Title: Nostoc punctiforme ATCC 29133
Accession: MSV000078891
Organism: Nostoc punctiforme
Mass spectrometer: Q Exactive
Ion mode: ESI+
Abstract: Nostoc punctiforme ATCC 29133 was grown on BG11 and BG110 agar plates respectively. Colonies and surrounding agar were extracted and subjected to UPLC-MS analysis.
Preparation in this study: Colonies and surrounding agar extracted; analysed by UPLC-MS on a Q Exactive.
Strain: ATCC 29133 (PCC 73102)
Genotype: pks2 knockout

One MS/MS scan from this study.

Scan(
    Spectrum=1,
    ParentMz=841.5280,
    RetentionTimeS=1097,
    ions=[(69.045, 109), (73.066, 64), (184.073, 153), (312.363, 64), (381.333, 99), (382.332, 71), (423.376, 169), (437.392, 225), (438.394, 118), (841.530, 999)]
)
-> Low-mass fragments fit 73.066 C4H9O+, 69.045 C3H5N2+.
